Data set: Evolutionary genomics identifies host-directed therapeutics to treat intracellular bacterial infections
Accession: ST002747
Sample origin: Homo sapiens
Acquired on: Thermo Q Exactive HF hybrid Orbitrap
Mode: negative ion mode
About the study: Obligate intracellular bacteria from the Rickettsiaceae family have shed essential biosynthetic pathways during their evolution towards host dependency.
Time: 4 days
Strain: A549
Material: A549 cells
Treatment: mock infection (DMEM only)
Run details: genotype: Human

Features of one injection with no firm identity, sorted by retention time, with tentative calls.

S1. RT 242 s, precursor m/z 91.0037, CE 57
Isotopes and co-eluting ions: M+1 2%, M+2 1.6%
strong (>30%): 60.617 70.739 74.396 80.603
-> Tentative composition C2H3O4-. This scan alone may not settle the call. Much of the strong signal is not assigned to this ion.

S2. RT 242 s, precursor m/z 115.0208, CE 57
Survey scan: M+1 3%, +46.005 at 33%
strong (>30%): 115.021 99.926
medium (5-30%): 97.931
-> Reads as inorganic or metal-containing ion. This scan alone may not settle the call. Estimated probability 0.78.

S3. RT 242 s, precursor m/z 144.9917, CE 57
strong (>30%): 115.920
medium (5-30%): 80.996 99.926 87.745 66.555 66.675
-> Tentative composition C3HF4O2-. This scan alone may not settle the call. Much of the strong signal is not assigned to this ion. The spectrum may be mixed.

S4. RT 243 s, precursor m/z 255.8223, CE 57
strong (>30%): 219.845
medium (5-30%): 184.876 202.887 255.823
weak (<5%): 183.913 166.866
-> Reads as inorganic or metal-containing ion. Estimated probability 0.80.

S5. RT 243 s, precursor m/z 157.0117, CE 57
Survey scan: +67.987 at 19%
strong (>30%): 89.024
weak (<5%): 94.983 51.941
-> Tentative composition C4H6NaO5-. Another ion of the same compound would help confirm this. Estimated probability 0.65.
Peak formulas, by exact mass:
89.024 C3H5O3- (loss of CHNaO2)

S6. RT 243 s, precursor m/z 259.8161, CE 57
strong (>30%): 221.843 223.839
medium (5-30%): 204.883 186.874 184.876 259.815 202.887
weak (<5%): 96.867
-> Reads as inorganic or metal-containing ion. Estimated probability 0.80.

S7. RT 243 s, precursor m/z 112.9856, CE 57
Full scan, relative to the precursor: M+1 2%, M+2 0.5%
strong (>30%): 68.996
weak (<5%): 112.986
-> Tentative composition C2H2NaO4-. Another ion of the same compound would help confirm this. Estimated probability 0.78.
Peak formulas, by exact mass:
68.996 CH2NaO2- (loss of CO2)
112.986 C2H2NaO4- (precursor)

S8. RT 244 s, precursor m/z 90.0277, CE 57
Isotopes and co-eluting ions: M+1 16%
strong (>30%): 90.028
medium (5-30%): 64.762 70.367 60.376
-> Ion formula C3H5O3-; adduct and structure open. The selected precursor is its M+1 isotope peak.
